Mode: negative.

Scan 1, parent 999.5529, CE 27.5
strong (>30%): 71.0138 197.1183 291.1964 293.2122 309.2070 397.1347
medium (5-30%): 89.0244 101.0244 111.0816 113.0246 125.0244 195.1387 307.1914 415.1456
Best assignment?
Low-mass fragments fit 125.0244 C6H5O3-, 113.0246 C5H5O3-, 111.0816 C7H11O-, 101.0244 C4H5O3-, 89.0244 C3H5O3-, 71.0138 C3H3O2-. Possible markers: 89.0244 (lactate). No confident formula. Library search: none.

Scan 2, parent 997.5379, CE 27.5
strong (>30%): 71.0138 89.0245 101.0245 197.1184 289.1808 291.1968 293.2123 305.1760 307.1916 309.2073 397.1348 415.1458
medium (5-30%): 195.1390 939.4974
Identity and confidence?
Low-mass fragments fit 101.0245 C4H5O3-, 89.0245 C3H5O3-, 71.0138 C3H3O2-. Possible markers: 89.0245 (lactate). No confident formula. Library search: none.

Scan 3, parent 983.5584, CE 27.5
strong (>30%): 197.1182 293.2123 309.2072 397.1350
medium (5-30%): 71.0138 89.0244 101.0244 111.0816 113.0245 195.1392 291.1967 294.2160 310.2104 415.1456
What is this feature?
Low-mass fragments fit 113.0245 C5H5O3-, 111.0816 C7H11O-, 101.0244 C4H5O3-, 89.0244 C3H5O3-, 71.0138 C3H3O2-. No confident formula. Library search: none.

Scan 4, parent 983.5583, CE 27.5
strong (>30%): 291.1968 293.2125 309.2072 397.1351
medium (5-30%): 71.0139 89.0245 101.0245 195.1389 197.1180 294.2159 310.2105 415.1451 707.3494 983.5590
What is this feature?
Low-mass fragments fit 101.0245 C4H5O3-, 89.0245 C3H5O3-, 71.0139 C3H3O2-. Possible markers: 89.0245 (lactate). No confident formula. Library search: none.

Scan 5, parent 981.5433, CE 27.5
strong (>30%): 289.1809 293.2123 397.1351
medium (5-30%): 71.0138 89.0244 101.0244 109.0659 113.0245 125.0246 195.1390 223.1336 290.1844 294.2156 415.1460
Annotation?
Low-mass fragments fit 125.0246 C6H5O3-, 113.0245 C5H5O3-, 109.0659 C7H9O-, 101.0244 C4H5O3-, 89.0244 C3H5O3-, 71.0138 C3H3O2-. No confident formula. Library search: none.

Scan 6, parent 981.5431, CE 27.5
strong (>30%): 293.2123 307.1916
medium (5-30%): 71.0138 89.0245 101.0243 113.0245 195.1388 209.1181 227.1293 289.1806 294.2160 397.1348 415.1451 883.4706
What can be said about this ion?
Low-mass fragments fit 113.0245 C5H5O3-, 101.0243 C4H5O3-, 89.0245 C3H5O3-, 71.0138 C3H3O2-. Possible markers: 89.0245 (lactate). No confident formula. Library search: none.

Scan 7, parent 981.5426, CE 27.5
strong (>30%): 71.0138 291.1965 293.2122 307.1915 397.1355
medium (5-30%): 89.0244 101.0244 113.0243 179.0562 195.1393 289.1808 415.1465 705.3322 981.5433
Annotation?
Low-mass fragments fit 113.0243 C5H5O3-, 101.0244 C4H5O3-, 89.0244 C3H5O3-, 71.0138 C3H3O2-. Possible markers: 89.0244 (lactate). No confident formula. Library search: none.

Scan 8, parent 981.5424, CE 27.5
strong (>30%): 71.0138 [C3H3O2-] 247.1339 [C15H19O3-] 277.2170 [C18H29O2-] 305.1758 [C18H25O4-] 397.1355 [C15H25O12-]
medium (5-30%): 85.0295 [C4H5O2-] 89.0244 [C3H5O3-] 101.0244 [C4H5O3-] 113.0244 [C5H5O3-] 195.1388 [C12H19O2-] 235.1337 [C14H19O3-] 237.1493 [C14H21O3-] 265.1451 [C15H21O4-] 923.4986
Best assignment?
Ion formula probably C51H81O18-.

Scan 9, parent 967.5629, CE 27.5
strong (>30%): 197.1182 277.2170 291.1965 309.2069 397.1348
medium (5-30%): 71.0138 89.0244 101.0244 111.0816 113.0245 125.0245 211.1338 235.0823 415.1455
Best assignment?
Low-mass fragments fit 125.0245 C6H5O3-, 113.0245 C5H5O3-, 111.0816 C7H11O-, 101.0244 C4H5O3-, 89.0244 C3H5O3-, 71.0138 C3H3O2-. Possible markers: 89.0244 (lactate). No confident formula. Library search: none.

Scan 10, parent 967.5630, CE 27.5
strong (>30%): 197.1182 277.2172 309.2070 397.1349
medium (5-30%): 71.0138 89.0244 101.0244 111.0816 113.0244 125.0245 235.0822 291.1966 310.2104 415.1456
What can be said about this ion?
Low-mass fragments fit 125.0245 C6H5O3-, 113.0244 C5H5O3-, 111.0816 C7H11O-, 101.0244 C4H5O3-, 89.0244 C3H5O3-, 71.0138 C3H3O2-. Possible markers: 89.0244 (lactate). No confident formula. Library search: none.

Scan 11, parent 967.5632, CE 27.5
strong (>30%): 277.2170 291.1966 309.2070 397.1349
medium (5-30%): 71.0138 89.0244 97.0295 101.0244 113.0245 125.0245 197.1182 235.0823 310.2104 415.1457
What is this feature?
Low-mass fragments fit 125.0245 C6H5O3-, 113.0245 C5H5O3-, 101.0244 C4H5O3-, 97.0295 C5H5O2-, 89.0244 C3H5O3-, 71.0138 C3H3O2-. Possible markers: 89.0244 (lactate). No confident formula. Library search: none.

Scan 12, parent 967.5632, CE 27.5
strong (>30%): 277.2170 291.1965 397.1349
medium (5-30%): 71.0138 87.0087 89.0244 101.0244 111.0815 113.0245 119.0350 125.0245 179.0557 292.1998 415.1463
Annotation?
Low-mass fragments fit 125.0245 C6H5O3-, 119.0350 C4H7O4-, 113.0245 C5H5O3-, 111.0815 C7H11O-, 101.0244 C4H5O3-, 89.0244 C3H5O3-, 87.0087 C3H3O3-, 71.0138 C3H3O2-. Possible markers: 89.0244 (lactate). No confident formula. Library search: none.

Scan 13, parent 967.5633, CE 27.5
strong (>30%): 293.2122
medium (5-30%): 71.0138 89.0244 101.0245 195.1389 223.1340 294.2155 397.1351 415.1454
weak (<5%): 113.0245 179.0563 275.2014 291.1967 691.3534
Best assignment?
Low-mass fragments fit 101.0245 C4H5O3-, 89.0244 C3H5O3-, 71.0138 C3H3O2-. No confident formula. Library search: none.

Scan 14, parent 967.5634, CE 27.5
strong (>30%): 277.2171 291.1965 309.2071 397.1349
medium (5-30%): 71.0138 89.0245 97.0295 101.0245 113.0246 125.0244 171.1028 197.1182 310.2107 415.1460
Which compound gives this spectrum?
Low-mass fragments fit 171.1028 C9H15O3-, 125.0244 C6H5O3-, 113.0246 C5H5O3-, 101.0245 C4H5O3-, 97.0295 C5H5O2-, 89.0245 C3H5O3-, 71.0138 C3H3O2-. Possible markers: 89.0245 (lactate). No confident formula. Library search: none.

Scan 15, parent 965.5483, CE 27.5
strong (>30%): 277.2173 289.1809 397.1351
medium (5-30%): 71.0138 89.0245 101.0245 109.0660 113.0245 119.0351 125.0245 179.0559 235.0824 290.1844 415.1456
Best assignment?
Low-mass fragments fit 125.0245 C6H5O3-, 119.0351 C4H7O4-, 113.0245 C5H5O3-, 109.0660 C7H9O-, 101.0245 C4H5O3-, 89.0245 C3H5O3-, 71.0138 C3H3O2-. Possible markers: 89.0245 (lactate). No confident formula. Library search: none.

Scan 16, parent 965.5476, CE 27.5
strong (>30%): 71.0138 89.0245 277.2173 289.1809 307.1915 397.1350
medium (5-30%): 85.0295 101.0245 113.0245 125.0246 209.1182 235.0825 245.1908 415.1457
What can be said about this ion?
Low-mass fragments fit 125.0246 C6H5O3-, 113.0245 C5H5O3-, 101.0245 C4H5O3-, 89.0245 C3H5O3-, 85.0295 C4H5O2-, 71.0138 C3H3O2-. Possible markers: 89.0245 (lactate). No confident formula. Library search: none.

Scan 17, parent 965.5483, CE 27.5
strong (>30%): 291.1966 [C18H27O3-] 293.2122 [C18H29O3-] 397.1349 [C15H25O12-]
medium (5-30%): 71.0138 [C3H3O2-] 89.0244 [C3H5O3-] 101.0245 [C4H5O3-] 111.0816 [C7H11O-] 113.0245 [C5H5O3-] 195.1389 [C12H19O2-] 279.2328 [C18H31O2-] 292.1999 294.2156 415.1455 [C15H27O13-] 689.3390 [C33H53O15-]
Which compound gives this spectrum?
Ion formula probably C51H81O17-.

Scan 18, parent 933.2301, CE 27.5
strong (>30%): 169.0143 [C7H5O5-] 211.0247 [C9H7O6-] 271.0458 [C11H11O8-] 475.1449 [C20H27O13-]
medium (5-30%): 125.0245 [C6H5O3-] 168.0065 323.1349 [C13H23O9-] 476.1481
weak (<5%): 71.0138 [C3H3O2-] 89.0244 [C3H5O3-] 101.0245 [C4H5O3-] 107.0139 113.0245 272.0481
What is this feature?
Ion formula probably C42H45O24-.

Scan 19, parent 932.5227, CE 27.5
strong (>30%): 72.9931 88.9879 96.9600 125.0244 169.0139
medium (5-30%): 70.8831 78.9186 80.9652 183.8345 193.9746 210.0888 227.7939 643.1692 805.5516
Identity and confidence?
Low-mass fragments fit 125.0244 C6H5O3-, 72.9931 C2HO3-. No confident formula. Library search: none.

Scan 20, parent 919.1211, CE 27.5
strong (>30%): 125.0244 [C6H5O3-] 169.0142 [C7H5O5-] 919.1206 [C42H31O24- (precursor)]
medium (5-30%): 107.0139 123.0088 137.0244 [C7H5O3-] 151.0036 166.9984 178.9984 207.0298 [C10H7O5-] 279.0507 [C13H11O7-] 316.0222 [C15H8O8-•] 317.0298 [C15H9O8-] 601.0831 [C27H21O16-]
What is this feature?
[M-H]- of C42H32O24; a weak lead is CC1OC(Oc2c(-c3cc(O)c(O)c(O)c3)oc3cc(O)cc(O)c3c2=O)C(OC(=O)c2cc(O)c(O)c(O)c2)C(OC(=O)c2cc(O)c(O)c(O)c2)C1OC(=O)c1cc(O)c(O)c(O)c1 or something close to it.
Structure candidates for C42H32O24 [M-H]-, most likely first: CC1OC(Oc2c(-c3cc(O)c(O)c(O)c3)oc3cc(O)cc(O)c3c2=O)C(OC(=O)c2cc(O)c(O)c(O)c2)C(OC(=O)c2cc(O)c(O)c(O)c2)C1OC(=O)c1cc(O)c(O)c(O)c1 (35%) | something else (65%)

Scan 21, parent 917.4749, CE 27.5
strong (>30%): 183.1390 [C11H19O2-] 917.4744 [C45H73O19- (precursor)]
medium (5-30%): 71.0138 [C3H3O2-] 89.0246 [C3H5O3-] 101.0243 [C4H5O3-] 111.0815 [C7H11O-] 113.0244 [C5H5O3-] 125.0246 [C6H5O3-] 169.0143 [C7H5O5-] 197.1183 [C11H17O3-] 227.1295 [C12H19O4-] 291.1968 [C18H27O3-] 309.2070 [C18H29O4-] 397.1338
Identity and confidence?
Ion formula probably C45H73O19-.

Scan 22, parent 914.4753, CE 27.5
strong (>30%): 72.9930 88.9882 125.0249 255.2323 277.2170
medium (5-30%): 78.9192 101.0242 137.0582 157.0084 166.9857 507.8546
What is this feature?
Low-mass fragments fit 125.0249 C6H5O3-, 101.0242 C4H5O3-, 72.9930 C2HO3-. No confident formula. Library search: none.

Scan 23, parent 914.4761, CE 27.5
strong (>30%): 71.0137 [C3H3O2-] 89.0244 [C3H5O3-] 125.0242 [C6H5O3-] 169.0142 [C7H5O5-] 177.0190 [C9H5O4-] 197.1180 [C11H17O3-] 223.1334 [C13H19O3-] 224.1371 291.1961 [C18H27O3-] 309.2079 [C18H29O4-] 310.2104 397.1336 [C25H19NO4-•] 858.4969
medium (5-30%): 211.1347 [C12H19O3-]
Identity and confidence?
Ion formula probably C45H72NO18-.

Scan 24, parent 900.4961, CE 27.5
strong (>30%): 71.0138 [C3H3O2-] 80.9650 89.0241 [C3H5O3-] 101.0247 [C4H5O3-] 125.0246 [C6H5O3-] 163.1128 [C11H15O-] 169.0137 [C7H5O5-] 171.1024 [C9H15O3-] 207.1015 225.1127 [C12H17O4-] 277.2168 [C18H29O2-] 397.1330 [C25H19NO4-•]
medium (5-30%): 78.9590 99.0087 [C4H3O3-]
What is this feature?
Ion formula probably C45H74NO17-.

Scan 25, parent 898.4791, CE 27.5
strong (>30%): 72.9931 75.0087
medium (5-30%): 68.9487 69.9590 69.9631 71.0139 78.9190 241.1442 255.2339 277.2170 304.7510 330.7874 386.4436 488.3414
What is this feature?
Low-mass fragments fit 75.0087 C2H3O3-, 72.9931 C2HO3-, 71.0139 C3H3O2-. No confident formula. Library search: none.

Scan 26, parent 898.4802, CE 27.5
strong (>30%): 75.0087 [C2H3O3-]
medium (5-30%): 71.0137 [C3H3O2-] 71.0977 88.8905 89.0244 [C3H5O3-] 125.0246 [C6H5O3-] 221.1184 [C13H17O3-] 225.1122 277.2174 [C18H29O2-] 293.2127 [C18H29O3-] 310.2119 362.3493 730.5649 846.9366
What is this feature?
Ion formula probably C45H72NO17-.

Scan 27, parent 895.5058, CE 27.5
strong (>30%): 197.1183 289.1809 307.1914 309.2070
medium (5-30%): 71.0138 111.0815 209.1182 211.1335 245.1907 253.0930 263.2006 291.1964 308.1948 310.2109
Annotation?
Low-mass fragments fit 111.0815 C7H11O-, 71.0138 C3H3O2-. No confident formula. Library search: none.

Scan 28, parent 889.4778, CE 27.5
strong (>30%): 171.1027 [C9H15O3-] 277.2175 [C18H29O2-] 397.1351 [C15H25O12-]
medium (5-30%): 61.9884 71.0139 [C3H3O2-] 89.0246 [C3H5O3-] 101.0244 [C4H5O3-] 125.0245 [C6H5O3-] 209.1180 [C12H17O3-] 278.2204 289.1817 [C18H25O3-] 291.1974 [C18H27O3-] 379.1267 415.1453 [C15H27O13-]
Identity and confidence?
Ion formula probably C44H73O18-.

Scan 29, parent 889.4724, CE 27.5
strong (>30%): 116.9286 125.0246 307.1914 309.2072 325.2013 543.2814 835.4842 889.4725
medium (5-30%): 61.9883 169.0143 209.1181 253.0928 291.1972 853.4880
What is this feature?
Low-mass fragments fit 125.0246 C6H5O3-. No confident formula. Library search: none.

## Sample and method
Species named by the depositors: Calliandra haematocephala
MS platform: Q Exactive
Study: Reference metabolome of Calliandra haematocephala, several tissues, redundant spectra removed
